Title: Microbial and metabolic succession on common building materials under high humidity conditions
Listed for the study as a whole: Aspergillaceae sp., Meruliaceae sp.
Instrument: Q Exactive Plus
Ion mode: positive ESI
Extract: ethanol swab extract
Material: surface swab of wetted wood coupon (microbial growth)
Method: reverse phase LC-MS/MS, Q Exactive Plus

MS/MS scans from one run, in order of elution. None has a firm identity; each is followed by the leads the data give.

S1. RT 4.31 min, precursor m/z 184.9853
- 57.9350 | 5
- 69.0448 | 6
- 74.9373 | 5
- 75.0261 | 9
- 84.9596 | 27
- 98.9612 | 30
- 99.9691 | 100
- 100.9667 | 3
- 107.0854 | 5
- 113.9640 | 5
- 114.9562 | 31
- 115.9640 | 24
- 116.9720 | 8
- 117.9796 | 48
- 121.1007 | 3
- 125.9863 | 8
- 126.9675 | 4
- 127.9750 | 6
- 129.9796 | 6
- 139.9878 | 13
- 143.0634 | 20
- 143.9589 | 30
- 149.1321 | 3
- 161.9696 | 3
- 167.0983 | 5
Likely inorganic or metal-containing ion. (p = 0.80)

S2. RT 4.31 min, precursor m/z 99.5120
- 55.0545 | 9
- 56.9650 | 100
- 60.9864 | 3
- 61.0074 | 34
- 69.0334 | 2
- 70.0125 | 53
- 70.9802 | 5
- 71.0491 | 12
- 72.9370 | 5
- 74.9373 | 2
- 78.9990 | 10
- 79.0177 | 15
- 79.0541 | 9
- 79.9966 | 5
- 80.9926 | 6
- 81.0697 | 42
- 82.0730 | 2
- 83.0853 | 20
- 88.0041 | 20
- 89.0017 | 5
Not annotated.

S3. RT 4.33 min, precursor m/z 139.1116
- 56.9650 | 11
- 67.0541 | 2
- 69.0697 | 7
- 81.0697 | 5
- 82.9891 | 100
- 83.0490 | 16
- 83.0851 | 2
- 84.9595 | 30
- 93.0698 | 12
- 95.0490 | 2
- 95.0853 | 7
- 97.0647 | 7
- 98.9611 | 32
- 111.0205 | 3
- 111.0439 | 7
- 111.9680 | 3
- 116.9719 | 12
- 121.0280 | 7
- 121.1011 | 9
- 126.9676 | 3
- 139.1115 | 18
Mass differences fit C2H6O to 93.0698, C4H8 to 83.0490. Ion formula C9H15O+; adduct and structure open. Much of the strong signal is not assigned to this ion.

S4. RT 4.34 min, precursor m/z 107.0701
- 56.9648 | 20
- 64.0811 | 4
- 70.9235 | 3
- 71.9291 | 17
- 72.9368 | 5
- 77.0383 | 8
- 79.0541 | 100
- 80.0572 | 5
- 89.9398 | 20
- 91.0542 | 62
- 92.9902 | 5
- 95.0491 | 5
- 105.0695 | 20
Ion formula C4H11O3+; adduct and structure open. A better scan would help confirm this. Much of the strong signal is not assigned to this ion.

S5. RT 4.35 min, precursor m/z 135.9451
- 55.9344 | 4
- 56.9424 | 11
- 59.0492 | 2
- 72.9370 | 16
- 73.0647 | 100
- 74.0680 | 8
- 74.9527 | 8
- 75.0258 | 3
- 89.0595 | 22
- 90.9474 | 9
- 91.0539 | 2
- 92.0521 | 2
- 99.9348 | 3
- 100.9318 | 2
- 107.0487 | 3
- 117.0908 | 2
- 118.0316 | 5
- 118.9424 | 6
No annotation.

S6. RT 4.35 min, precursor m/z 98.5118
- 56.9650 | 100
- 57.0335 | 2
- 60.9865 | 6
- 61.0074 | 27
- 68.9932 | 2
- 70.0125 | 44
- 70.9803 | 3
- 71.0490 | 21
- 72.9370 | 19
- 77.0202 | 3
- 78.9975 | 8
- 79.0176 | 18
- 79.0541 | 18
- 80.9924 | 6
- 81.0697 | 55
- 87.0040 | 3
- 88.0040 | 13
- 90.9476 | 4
No annotation.

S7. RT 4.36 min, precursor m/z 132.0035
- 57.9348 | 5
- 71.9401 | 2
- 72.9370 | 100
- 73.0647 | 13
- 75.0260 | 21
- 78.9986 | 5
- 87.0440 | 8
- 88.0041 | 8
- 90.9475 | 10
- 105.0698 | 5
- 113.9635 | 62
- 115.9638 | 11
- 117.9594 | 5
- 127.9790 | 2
Not annotated.

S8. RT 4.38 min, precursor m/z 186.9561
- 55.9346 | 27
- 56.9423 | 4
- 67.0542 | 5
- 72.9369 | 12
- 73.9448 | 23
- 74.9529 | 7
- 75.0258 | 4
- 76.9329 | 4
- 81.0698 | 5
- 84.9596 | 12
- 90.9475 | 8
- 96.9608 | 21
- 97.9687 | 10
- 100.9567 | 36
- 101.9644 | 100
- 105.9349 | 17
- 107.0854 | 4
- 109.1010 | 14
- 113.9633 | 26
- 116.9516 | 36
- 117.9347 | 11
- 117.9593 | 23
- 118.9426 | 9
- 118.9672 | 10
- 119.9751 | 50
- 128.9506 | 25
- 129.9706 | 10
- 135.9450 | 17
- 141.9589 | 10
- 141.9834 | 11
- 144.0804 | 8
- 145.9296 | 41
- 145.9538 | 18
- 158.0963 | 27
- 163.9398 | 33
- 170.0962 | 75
Likely inorganic or metal-containing ion. (p = 0.80)

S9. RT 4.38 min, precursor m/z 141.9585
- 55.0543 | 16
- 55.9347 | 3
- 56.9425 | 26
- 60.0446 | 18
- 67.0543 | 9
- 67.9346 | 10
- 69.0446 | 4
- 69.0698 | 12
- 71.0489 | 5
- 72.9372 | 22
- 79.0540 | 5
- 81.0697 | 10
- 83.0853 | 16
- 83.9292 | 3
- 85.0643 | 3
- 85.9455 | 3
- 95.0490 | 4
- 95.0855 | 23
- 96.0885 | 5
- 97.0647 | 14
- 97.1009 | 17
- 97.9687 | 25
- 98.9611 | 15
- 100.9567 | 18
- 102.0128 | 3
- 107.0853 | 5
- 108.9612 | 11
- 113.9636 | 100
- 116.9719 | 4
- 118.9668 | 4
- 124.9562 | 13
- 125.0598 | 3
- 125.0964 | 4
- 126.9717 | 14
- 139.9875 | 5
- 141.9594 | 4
Probably not a sample metabolite as such: iron adduct ion, FeC3H4NO2+. (p = 0.97)

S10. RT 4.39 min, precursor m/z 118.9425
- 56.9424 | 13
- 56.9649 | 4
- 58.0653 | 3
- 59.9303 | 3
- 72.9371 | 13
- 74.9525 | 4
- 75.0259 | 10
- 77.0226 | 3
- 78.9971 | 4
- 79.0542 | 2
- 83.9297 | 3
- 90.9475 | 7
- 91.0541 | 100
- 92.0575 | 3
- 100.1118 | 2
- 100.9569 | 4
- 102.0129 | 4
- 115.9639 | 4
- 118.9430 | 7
Mass differences fit CH2O2 to 72.9371.

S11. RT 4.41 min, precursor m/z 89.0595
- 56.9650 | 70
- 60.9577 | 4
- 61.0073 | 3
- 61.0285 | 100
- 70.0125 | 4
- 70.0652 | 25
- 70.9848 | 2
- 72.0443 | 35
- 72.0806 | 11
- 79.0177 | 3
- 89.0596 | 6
Mass differences fit C2H4 to 61.0285. Low-mass fragments fit 61.0285 C2H5O2+.

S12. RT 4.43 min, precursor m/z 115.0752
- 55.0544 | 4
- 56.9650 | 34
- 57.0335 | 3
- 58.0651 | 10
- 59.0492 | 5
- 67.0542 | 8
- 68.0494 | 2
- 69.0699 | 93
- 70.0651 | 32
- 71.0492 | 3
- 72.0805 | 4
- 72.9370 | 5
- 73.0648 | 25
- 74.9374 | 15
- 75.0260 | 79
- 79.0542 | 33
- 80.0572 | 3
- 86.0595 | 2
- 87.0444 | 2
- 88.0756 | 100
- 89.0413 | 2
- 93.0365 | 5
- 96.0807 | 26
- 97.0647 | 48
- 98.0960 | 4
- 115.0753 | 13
Mass differences fit H2O to 97.0647, 2 H2O to 79.0542, C2H2O to 73.0648, CH2O2 to 69.0699. Low-mass fragments fit 97.0647 C6H9O+, 73.0648 C4H9O+, 70.0651 C4H8N+, 69.0699 C5H9+, 58.0651 C3H8N+. Commonly read as 70.0651 (proline immonium), though other structures fit.

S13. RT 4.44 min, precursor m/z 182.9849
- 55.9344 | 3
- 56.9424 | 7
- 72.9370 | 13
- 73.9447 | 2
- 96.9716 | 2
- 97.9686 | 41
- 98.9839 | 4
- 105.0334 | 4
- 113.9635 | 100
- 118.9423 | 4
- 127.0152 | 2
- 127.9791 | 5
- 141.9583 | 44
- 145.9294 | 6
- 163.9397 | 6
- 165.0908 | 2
Likely inorganic or metal-containing ion. (p = 0.80)

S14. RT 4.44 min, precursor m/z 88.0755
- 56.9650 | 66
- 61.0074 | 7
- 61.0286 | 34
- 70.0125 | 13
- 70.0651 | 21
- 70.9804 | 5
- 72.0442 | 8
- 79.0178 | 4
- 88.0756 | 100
Mass differences fit H2O to 70.0651. C4H10NO+; most likely C4H9NO as [M+H]+. No structure assigned.

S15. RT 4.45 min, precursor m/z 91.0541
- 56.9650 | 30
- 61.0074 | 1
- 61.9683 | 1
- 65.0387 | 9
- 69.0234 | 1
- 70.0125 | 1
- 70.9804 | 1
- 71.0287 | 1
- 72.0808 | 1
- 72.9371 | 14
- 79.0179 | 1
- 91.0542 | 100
Ion formula probably C7H7+.

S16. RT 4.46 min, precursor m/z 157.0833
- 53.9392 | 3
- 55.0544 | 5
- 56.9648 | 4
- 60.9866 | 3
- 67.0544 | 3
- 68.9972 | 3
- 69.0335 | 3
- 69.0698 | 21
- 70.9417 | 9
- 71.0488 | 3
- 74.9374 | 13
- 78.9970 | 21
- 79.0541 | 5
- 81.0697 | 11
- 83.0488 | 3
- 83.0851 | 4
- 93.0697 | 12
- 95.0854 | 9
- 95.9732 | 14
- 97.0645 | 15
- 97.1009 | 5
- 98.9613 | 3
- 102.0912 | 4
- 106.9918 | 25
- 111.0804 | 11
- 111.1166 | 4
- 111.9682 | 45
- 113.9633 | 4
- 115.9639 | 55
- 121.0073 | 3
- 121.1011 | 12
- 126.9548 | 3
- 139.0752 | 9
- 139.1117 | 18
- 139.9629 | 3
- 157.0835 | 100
Ion formula C6H14NaO3+; adduct and structure open. This ion alone may not settle the call. Much of the strong signal is not assigned to this ion.
